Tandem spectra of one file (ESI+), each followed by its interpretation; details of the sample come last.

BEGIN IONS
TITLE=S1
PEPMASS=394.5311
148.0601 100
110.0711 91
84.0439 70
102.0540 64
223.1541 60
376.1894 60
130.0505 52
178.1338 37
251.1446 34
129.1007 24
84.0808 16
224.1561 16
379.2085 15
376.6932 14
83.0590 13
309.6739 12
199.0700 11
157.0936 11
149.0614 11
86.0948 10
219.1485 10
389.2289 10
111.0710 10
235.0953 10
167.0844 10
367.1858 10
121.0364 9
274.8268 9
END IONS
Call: Low-mass fragments fit 102.0540 C4H8NO2+, 84.0808 C5H10N+, 84.0439 C4H6NO+. Often a marker: 84.0808 (lysine or pipecolate immonium), 84.0439 (glutamate or glutamine fragment); isomers are possible. No confident formula. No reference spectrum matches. Eluted at 1.3 min.

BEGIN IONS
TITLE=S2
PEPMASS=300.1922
169.0970 100 C8H13N2O2+ loss of C6H13NO2
141.1014 45 C7H13N2O+ loss of C7H13NO3
86.0956 26 C5H12N+
300.1915 24 C14H26N3O4+ (precursor)
203.1432 23
204.1418 20
143.0830 18
143.1181 18 C7H15N2O+ loss of C7H11NO3
130.0623 13
132.0998 10
189.1241 10 C8H17N2O3+ loss of C6H9NO
270.1474 7
239.1412 7
120.0830 7
267.0927 6
240.1456 6
95.0600 6 C5H7N2+
97.0735 6
197.1384 6
281.1597 6
171.1157 6 C13H15+ loss of CH11N3O4
281.1341 6
100.0378 5 C4H6NO2+
129.1040 5
127.0403 5
183.1014 5 C10H15O3+ loss of C4H11N3O
175.1203 5
238.1271 5
END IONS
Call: Ion C14H26N3O4+, likely [M+H]+ of C14H25N3O4; structure open. A better scan would help confirm this. Eluted at 1.5 min.
Chance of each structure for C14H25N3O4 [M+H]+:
28% Pro-Ala-Ile, CCC(C)C(NC(=O)C(C)NC(=O)C1CCCN1)C(=O)O
72% other

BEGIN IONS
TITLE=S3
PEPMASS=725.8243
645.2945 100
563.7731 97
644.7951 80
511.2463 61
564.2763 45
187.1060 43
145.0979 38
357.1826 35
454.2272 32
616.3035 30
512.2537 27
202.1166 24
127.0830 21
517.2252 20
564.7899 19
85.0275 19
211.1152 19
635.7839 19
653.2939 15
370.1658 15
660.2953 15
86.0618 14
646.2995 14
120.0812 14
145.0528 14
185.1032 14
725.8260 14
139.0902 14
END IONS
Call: Mass differences fit C6H10O5 to 563.7731. Low-mass fragments fit 120.0812 C8H10N+. No confident formula. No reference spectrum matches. Eluted at 1.5 min.

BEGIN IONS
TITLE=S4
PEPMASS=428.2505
272.1580 100 C12H22N3O4+ loss of C7H12N2O2
325.2230 82 C16H29N4O3+ loss of C3H5NO3
254.1536 76 C17H20NO+ loss of C2H14N4O5
127.0859 54 C6H11N2O+
329.1811 49 C14H25N4O5+ loss of C5H9NO
155.0812 46 C7H11N2O2+
86.0949 45 C5H12N+
428.2479 43 C19H34N5O6+ (precursor)
314.1711 31 C14H24N3O5+ loss of C5H10N2O
245.1125 28 C10H17N2O5+ loss of C9H17N3O
302.1694 27 C13H24N3O5+ loss of C6H10N2O
187.1075 24 C8H15N2O3+
169.1324 19 C9H17N2O+
84.0469 17
175.1081 17 C7H15N2O3+
183.1494 16 C10H19N2O+
197.1252 16 C5H17N4O4+
353.2198 16 C17H29N4O4+ loss of C2H5NO2
273.1629 15
425.1777 14
226.1600 13 C16H20N+
194.1268 12 C10H16N3O+
160.0404 12
425.6709 11
170.1372 11
195.1069 11 C5H15N4O4+
413.2246 10 C18H31N5O6+•
422.2007 10
END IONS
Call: Ion C19H34N5O6+, likely [M+H]+ of C19H33N5O6; structure open. Eluted at 1.5 min.
Chance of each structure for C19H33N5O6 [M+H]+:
44% CC(C)C(N)C(=O)N1CCCC1C(=O)NCC(=O)NC(C(=O)NCC(=O)O)C(C)C
11% CC(C)C(NC(=O)CNC(=O)C1CCCN1C(=O)C(NC(=O)CN)C(C)C)C(=O)O
45% other

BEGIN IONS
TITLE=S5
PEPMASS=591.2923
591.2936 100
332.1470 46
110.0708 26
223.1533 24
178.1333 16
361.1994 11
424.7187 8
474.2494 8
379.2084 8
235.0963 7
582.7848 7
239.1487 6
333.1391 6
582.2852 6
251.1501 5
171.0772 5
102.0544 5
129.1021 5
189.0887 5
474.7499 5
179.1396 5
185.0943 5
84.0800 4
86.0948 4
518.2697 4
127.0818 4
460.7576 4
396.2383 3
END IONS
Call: Low-mass fragments fit 102.0544 C4H8NO2+, 84.0800 C5H10N+. No confident formula. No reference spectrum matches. Eluted at 1.4 min.

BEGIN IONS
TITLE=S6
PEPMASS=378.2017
116.0704 100 C5H10NO2+
235.1418 92 C13H19N2O2+ loss of C6H9NO3
136.0738 87
263.1384 41 C14H19N2O3+ loss of C5H9NO2
197.1305 12 C15H17+ loss of C4H11N3O5
137.0776 11
173.0808 10 C8H13O4+
236.1324 9
171.0746 8 C7H11N2O3+
196.0694 8
119.0480 7 C8H7O+
217.0561 6
305.1323 6
271.0989 6
169.1342 5 C9H17N2O+
178.1312 5
291.1347 5 C15H19N2O4+ loss of C4H9NO
295.1317 5
118.0652 5 C8H8N+
199.0166 5
127.0844 5
172.0775 5
235.7985 5
264.1246 5
174.0958 5
216.1351 5
351.1189 5
85.0469 5
END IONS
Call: [M+H]+ of C19H27N3O5; probably Tyr-Val-Pro, CC(C)C(NC(=O)C(N)Cc1ccc(O)cc1)C(=O)N1CCCC1C(=O)O or a near isomer. Class: Carboxylic acids and derivatives. Eluted at 1.6 min.
Chance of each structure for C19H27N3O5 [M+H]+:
73% Tyr-Val-Pro, CC(C)C(NC(=O)C(N)Cc1ccc(O)cc1)C(=O)N1CCCC1C(=O)O
27% other

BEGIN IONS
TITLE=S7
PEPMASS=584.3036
584.3043 100 C25H42N7O9+ (precursor)
127.0872 44 C6H11N2O+
155.0799 28
438.2354 20 C20H32N5O6+ loss of C5H10N2O3
430.2275 15
171.0774 13 C10H9N3+•
439.2384 12 C17H35N4O9+ loss of C8H7N3
325.1546 10
410.2372 9
143.0812 8 C6H11N2O2+
130.0503 7 C5H8NO3+
156.0817 7
139.0886 7
147.0777 5 C8H9N3+•
102.0529 5
527.2817 5 C23H39N6O8+ loss of C2H3NO
567.2890 5
431.2415 5
260.1619 4
268.1336 4
217.1124 4
284.1671 4 C7H22N7O5+
240.1329 4 C11H18N3O3+
143.1182 3 C7H15N2O+
172.0788 3
566.2845 3
509.3156 3
582.7474 3
END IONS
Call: Ion C25H42N7O9+, likely [M+H]+ of C25H41N7O9; structure open. A better scan would help confirm this. Eluted at 1.5 min.

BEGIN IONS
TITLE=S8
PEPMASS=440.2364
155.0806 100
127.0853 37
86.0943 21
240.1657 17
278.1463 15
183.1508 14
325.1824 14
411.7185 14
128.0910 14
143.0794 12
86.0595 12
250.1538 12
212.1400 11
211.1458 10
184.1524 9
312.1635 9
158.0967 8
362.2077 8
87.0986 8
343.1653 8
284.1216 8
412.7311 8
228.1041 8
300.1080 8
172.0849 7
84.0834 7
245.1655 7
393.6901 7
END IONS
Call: Low-mass fragments fit 158.0967 C11H12N+, 86.0595 C4H8NO+. No confident formula. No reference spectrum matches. Eluted at 1.6 min.

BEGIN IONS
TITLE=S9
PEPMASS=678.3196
678.3199 100 C29H44N9O10+ (precursor)
235.0820 42
304.1046 37
244.1299 34
435.1978 30
322.1142 27
190.0614 18 C9H8N3O2+
189.0765 12
217.0707 12
417.1869 11
305.1056 10
436.1950 8
236.0903 7 C12H14NO4+
165.0763 6
147.0763 6 C5H11N2O3+
193.0699 5
407.1995 4
294.1242 4
287.0821 3
259.0836 3
389.1902 3
323.1207 3
227.1003 3
357.2141 3
675.3599 3
145.0624 3
110.0719 3 C5H8N3+
130.0482 3
END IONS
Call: Best ion formula, uncertain: C29H44N9O10+. Eluted at 1.5 min.

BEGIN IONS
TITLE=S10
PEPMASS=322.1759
120.0806 100 C8H10N+
223.1070 58 C11H15N2O3+ loss of C5H9NO
219.1476 57 C13H19N2O+ loss of C3H5NO3
247.1450 19 C14H19N2O2+ loss of C2H5NO2
84.0818 6
177.1026 5 C10H13N2O+ loss of C6H11NO3
121.0836 5
86.0957 4 C5H12N+
277.1266 4
248.1454 4
END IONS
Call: [M+H]+ of C16H23N3O4; probably Val-Phe-Gly, CC(C)C(N)C(=O)NC(Cc1ccccc1)C(=O)NCC(=O)O or a near isomer. Class: Polypeptides. Eluted at 1.2 min.
Chance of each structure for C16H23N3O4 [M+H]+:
76% Val-Phe-Gly, CC(C)C(N)C(=O)NC(Cc1ccccc1)C(=O)NCC(=O)O
24% other

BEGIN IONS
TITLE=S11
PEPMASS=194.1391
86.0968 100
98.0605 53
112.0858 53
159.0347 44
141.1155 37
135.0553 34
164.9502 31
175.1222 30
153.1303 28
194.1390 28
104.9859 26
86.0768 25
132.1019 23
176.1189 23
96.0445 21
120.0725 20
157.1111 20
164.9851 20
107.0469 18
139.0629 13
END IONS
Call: Best ion formula, uncertain: C8H20NO4+. A better scan would help confirm this. Some main peaks are unassigned, so the spectrum may be mixed. Eluted at 1.3 min.

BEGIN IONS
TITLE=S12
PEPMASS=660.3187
660.3166 100 C27H46N7O12+ (precursor)
373.2072 86
571.2712 43 C24H39N6O10+ loss of C3H7NO2
171.0751 37 C7H11N2O3+
86.0943 31
143.0802 29 C6H11N2O2+
374.2020 23
159.0766 22 C6H11N2O3+
572.2770 22
143.1188 18
657.3368 16
243.0985 15
373.1712 15
284.1577 12
225.0857 11 C10H13N2O4+
260.1248 10
86.0601 9 C4H8NO+
256.1615 9 C7H22N5O5+
367.1918 9 C12H27N6O7+
156.0685 8
384.1916 8
431.1849 8
465.2141 7
471.8212 7
608.3224 7
571.8571 7
233.1160 7 C14H17O3+
285.1673 7
END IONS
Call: Ion C27H46N7O12+, likely [M+H]+ of C27H45N7O12; structure open. A better scan would help confirm this. Eluted at 1.4 min.

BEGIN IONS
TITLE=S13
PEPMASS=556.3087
301.1503 100 C12H21N4O5+
244.1284 63
400.2168 51
556.3101 47 C24H42N7O8+ (precursor)
155.0804 31 C7H11N2O2+
245.1317 27
425.1848 17
129.1032 17
195.0790 13 C14H11O+
86.0959 13 C5H12N+
127.0872 13 C6H11N2O+
147.0742 12
313.1848 12
157.1097 12
302.1497 11 C16H20N3O3+
349.9500 11
451.1898 10
410.2415 10
261.1259 10 C19H17O+
539.2847 10 C24H39N6O8+ loss of NH3
260.1244 9
158.1034 9 C5H12N5O+
424.2456 9
101.0682 9
355.1815 9 C12H27N4O8+
199.1031 8 C4H15N4O5+
388.6801 8
430.2399 8
END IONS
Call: Ion C24H42N7O8+, likely [M+H]+ of C24H41N7O8; structure open. A better scan would help confirm this. Eluted at 1.4 min.

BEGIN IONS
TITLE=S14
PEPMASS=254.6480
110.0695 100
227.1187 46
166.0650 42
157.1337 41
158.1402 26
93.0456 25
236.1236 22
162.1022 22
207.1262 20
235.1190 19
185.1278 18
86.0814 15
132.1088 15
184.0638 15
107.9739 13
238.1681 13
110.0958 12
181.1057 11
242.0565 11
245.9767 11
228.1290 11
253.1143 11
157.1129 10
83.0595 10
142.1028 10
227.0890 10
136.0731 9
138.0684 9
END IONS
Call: No confident formula. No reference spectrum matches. Eluted at 1.3 min.

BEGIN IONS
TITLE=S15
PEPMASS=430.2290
302.1711 100 C13H24N3O5+ loss of C5H8N2O2
86.0589 45 C4H8NO+
303.1740 10
171.0742 9
143.0838 8
215.1429 6 C15H19O+
189.1218 5 C8H17N2O3+
END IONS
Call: Ion C18H32N5O7+, likely [M+H]+ of C18H31N5O7; structure open. Class: Carboxylic acids and derivatives. A better scan would help confirm this. Eluted at 1.4 min.
Chance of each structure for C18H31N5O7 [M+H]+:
8% CC(C)CC(NC(=O)CN)C(=O)N1CC(O)CC1C(=O)NCC(=O)NC(C)C(=O)O (in silico)
3% CCC(C)C(NC(=O)CN)C(=O)N1CC(O)CC1C(=O)NCC(=O)NC(C)C(=O)O (in silico)
89% other

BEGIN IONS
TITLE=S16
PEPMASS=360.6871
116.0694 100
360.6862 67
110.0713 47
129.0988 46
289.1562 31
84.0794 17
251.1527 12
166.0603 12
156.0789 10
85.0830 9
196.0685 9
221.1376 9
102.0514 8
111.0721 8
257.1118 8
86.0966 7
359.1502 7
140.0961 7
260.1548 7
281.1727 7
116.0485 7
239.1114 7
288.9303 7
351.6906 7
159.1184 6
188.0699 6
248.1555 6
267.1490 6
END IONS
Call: Low-mass fragments fit 116.0694 C5H10NO2+, 86.0966 C5H12N+, 84.0794 C5H10N+. Often a marker: 84.0794 (lysine or pipecolate immonium); isomers are possible. No confident formula. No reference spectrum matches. Eluted at 1.4 min.

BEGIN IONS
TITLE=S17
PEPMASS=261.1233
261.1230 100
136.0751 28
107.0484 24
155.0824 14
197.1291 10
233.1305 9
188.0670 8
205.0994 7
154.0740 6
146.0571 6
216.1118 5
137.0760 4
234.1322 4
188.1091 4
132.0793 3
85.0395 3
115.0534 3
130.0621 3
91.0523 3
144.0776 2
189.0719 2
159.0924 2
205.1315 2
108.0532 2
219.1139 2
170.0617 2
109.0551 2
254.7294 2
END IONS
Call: Ion formula C14H17N2O3+; adduct and structure open. A better scan would help confirm this. Eluted at 1.4 min.

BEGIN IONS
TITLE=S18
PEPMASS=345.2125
175.1085 100 C7H15N2O3+ loss of C8H14N2O2
86.0953 82 C5H12N+
143.1168 70 C7H15N2O+
129.1019 36 C6H13N2O+
171.1132 34 C8H15N2O2+ loss of C7H14N2O3
213.0887 28 C12H11N3O+•
345.2127 26 C15H29N4O5+ (precursor)
232.1288 24 C9H18N3O4+ loss of C6H11NO
127.0871 19 C6H11N2O+
213.1542 18
185.0936 18 C11H11N3+•
115.0496 17 C4H7N2O2+
270.1867 17
299.1235 16
247.1282 15 C10H19N2O5+ loss of C5H10N2
200.1854 15
120.0787 14
157.0969 14 C7H13N2O2+ loss of C8H16N2O3
143.1583 13
209.7824 13
116.0675 12
126.0709 12
189.1255 12
87.0686 12
214.0898 11
265.0690 11
285.0818 11
84.0401 11
END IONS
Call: Best ion formula, uncertain: C15H29N4O5+. A better scan would help confirm this. Eluted at 1.3 min.

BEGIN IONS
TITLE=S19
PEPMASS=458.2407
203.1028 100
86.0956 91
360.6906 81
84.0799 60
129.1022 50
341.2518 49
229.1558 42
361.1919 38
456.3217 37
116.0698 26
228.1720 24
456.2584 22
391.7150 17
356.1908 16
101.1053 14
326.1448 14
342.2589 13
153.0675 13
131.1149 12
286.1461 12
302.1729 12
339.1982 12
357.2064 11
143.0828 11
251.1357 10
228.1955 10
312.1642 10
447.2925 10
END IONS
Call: Low-mass fragments fit 116.0698 C5H10NO2+, 86.0956 C5H12N+, 84.0799 C5H10N+. Often a marker: 86.0956 (leucine or isoleucine immonium), 84.0799 (lysine or pipecolate immonium); isomers are possible. No confident formula. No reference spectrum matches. Eluted at 1.6 min.

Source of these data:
Study organism: Homo sapiens
Acquired on: maXis
Study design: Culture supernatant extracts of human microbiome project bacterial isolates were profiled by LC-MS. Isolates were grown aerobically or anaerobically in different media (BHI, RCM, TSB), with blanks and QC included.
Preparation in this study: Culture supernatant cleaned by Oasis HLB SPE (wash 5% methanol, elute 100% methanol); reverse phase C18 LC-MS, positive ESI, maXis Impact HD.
Strain: Streptococcus sp. SR1
Medium: brain heart infusion broth
Extract: SPE, 100% methanol elution
Material: culture supernatant
Setting: aerobic
Method: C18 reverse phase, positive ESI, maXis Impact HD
Data set: HMP cultures full set
Keywords: bacteria, cultures, gut
Accession: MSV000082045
